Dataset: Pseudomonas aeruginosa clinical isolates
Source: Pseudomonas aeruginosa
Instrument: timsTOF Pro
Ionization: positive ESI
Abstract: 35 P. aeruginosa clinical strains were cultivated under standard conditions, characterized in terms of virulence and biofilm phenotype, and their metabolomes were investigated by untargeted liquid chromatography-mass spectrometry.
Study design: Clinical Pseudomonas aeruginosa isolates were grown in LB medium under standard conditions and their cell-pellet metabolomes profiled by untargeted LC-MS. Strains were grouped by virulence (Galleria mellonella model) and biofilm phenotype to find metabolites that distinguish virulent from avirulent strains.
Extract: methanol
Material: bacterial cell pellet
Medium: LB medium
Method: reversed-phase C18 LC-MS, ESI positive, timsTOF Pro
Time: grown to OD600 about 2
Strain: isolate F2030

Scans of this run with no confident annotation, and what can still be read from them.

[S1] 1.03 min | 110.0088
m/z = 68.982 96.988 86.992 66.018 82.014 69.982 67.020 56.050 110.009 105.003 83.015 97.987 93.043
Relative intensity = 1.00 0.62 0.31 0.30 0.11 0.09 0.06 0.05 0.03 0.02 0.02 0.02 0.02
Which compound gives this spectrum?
Probably not a sample metabolite as such: magnesium adduct ion, MgC3H4NO2+. Estimated probability 0.73.

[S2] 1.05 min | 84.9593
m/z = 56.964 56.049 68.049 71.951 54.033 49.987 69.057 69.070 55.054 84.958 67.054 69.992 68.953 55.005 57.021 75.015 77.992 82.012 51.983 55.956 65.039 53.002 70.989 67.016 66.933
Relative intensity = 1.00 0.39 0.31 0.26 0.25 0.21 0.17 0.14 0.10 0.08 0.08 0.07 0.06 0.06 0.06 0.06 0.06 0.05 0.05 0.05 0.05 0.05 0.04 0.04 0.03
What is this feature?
Precursor loses CO to 56.964. No confident formula. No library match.

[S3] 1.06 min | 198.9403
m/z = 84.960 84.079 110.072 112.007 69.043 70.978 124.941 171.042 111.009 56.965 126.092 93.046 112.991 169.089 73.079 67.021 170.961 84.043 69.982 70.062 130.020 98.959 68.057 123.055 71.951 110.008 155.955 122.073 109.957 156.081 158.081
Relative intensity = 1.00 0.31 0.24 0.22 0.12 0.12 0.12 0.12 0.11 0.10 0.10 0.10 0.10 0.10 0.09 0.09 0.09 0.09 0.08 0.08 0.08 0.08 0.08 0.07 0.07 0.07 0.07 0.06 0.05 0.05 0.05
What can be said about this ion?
No confident formula. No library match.

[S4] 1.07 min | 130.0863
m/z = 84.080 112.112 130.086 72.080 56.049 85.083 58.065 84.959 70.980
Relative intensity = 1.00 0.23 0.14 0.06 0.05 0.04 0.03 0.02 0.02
ann = [C5H10N+ (CH2O2 lost)] - [C6H12NO2+ (precursor)] [C4H10N+ (C2H2O2 lost)] [C3H6N+ (C3H6O2 lost)] - - - -
What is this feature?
Tentatively Pipecolic acid, O=C(O)C1CCCCN1 (C6H11NO2, [M+H]+). Likely class: Carboxylic acids and derivatives. Estimated probability 0.61.
Chance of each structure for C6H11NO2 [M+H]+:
- 0.61 Pipecolic acid, O=C(O)C1CCCCN1
- 0.39 none of these

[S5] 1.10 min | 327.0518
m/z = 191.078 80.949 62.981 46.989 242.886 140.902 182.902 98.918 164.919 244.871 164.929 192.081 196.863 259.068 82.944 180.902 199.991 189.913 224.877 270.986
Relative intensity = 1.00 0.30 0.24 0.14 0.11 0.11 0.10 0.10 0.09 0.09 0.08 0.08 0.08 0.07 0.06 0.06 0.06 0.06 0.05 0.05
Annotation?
Reads as inorganic or metal-containing ion. Estimated probability 0.65.

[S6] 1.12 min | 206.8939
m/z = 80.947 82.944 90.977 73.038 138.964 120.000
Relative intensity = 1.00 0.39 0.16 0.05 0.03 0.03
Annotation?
Reads as inorganic or metal-containing ion. Estimated probability 0.80.

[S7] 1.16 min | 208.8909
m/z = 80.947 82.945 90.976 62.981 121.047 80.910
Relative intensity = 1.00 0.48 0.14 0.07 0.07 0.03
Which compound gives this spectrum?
Reads as inorganic or metal-containing ion. Estimated probability 0.80.

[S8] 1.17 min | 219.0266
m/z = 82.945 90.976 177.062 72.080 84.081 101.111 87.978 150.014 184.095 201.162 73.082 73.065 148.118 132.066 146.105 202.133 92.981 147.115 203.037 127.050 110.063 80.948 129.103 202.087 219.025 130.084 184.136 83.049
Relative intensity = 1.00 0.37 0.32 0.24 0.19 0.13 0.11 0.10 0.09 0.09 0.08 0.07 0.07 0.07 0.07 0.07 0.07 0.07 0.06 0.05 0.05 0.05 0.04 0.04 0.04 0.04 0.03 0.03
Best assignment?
Low-mass fragments fit 127.050 C5H7N2O2+. No confident formula. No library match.

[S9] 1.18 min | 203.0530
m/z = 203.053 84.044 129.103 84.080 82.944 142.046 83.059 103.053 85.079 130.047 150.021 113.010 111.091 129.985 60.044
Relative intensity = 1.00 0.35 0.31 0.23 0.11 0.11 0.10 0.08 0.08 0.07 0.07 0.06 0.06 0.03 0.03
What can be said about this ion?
Low-mass fragments fit 84.044 C4H6NO+, 60.044 C2H6NO+. No confident formula. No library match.

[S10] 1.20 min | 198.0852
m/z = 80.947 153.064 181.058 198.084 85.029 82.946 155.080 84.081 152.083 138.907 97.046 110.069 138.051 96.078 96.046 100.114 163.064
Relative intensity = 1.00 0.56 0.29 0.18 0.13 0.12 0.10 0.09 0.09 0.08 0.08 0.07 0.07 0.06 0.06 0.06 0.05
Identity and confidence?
The ion is C6H13N3NaO3+. A better scan would help confirm this.

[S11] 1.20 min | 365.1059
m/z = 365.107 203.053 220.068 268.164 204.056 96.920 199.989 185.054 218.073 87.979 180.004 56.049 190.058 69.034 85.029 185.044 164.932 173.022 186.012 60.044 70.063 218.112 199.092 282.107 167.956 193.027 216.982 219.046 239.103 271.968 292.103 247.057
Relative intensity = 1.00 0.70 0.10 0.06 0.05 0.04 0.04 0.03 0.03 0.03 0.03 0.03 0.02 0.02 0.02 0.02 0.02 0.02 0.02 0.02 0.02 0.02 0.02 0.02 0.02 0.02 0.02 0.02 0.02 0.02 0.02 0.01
ann = [C12H22NaO11+ (precursor)] [C6H12NaO6+] - - - - - - - - - - - - - - - - - - - - - - - - - - - - - -
What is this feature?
Likely formula C12H22O11 ([M+Na]+, ion C12H22NaO11+). Likely class: Organooxygen compounds. Estimated probability 0.83.

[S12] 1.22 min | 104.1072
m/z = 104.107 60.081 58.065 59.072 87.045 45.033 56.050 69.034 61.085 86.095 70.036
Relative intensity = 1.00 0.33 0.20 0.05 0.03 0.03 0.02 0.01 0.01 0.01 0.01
ann = [C5H14NO+ (precursor)] [C3H10N+ protonated trimethylamine] [C3H8N+ dimethyliminium] - - [C2H5O+ (C3H9N lost)] [C3H6N+ (C2H8O lost)] - - - -
Annotation?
[M]+ of C5H14NO, probably Choline, C[N+](C)(C)CCO. Likely class: Organonitrogen compounds. Estimated probability 0.89.
Chance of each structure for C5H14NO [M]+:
- 0.89 Choline, C[N+](C)(C)CCO
- 0.11 none of these

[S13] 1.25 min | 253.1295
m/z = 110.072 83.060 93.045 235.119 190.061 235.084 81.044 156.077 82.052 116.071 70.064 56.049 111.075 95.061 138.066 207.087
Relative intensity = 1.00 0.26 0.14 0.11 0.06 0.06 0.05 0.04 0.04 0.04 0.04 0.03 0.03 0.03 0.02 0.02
ann = [C5H8N3+] [C4H7N2+] [C5H5N2+] [C11H15N4O2+ (H2O lost)] [C9H8N3O2+ (C2H9NO lost)] - [C4H5N2+] [C6H10N3O2+ (C5H7NO lost)] - - - - - - - -
What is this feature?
Tentatively Histidylproline, NC(Cc1c[nH]cn1)C(=O)N1CCCC1C(=O)O or a related isomer (C11H16N4O3, [M+H]+). Likely class: Carboxylic acids and derivatives. Estimated probability 0.63.
Chance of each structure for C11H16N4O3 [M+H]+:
- 0.42 Histidylproline, NC(Cc1c[nH]cn1)C(=O)N1CCCC1C(=O)O
- 0.03 Pro-His, O=C(O)C(Cc1cnc[nH]1)NC(=O)C1CCCN1
- 0.55 none of these

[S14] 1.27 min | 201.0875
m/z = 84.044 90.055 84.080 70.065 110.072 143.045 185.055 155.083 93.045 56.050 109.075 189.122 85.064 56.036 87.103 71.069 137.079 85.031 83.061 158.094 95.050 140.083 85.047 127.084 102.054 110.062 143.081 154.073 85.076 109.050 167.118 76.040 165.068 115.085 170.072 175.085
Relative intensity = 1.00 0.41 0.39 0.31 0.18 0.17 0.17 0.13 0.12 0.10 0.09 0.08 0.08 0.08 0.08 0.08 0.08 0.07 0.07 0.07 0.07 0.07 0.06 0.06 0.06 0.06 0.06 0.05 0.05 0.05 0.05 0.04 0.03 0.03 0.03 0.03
ann = [C4H6NO+] [C3H8NO2+] - [C4H8N+] - [C5H7N2O3+ (C3H6O lost)] - - [C5H5N2+] [C3H6N+] - - [C5H9O+] - - - - - [C4H7N2+] - - - - - - - - - [C4H9N2+] [C3H9O4+ (C5H4N2 lost)] - [C2H6NO2+] - - - -
What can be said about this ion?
Best ion formula, uncertain: C8H13N2O4+. Likely class: Carboxylic acids and derivatives. Estimated probability 0.87.

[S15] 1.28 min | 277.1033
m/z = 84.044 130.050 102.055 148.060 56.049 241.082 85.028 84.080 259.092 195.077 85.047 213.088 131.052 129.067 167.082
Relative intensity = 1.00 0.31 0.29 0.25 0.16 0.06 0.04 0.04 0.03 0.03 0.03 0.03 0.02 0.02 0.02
ann = [C4H6NO+] [C5H8NO3+] [C4H8NO2+] [C5H10NO4+] [C3H6N+] [C10H13N2O5+ (2 H2O lost)] - - - - - - - - -
Best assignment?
Tentatively Glu-glu, NC(CCC(=O)O)C(=O)NC(CCC(=O)O)C(=O)O or a related isomer (C10H16N2O7, [M+H]+). Likely class: Carboxylic acids and derivatives. Estimated probability 0.70.
Chance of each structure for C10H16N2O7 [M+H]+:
- 0.70 Glu-glu, NC(CCC(=O)O)C(=O)NC(CCC(=O)O)C(=O)O
- 0.07 .gamma.-Glutamyl-L-glutamic Acid, NC(CCC(=O)NC(CCC(=O)O)C(=O)O)C(=O)O
- 0.23 none of these
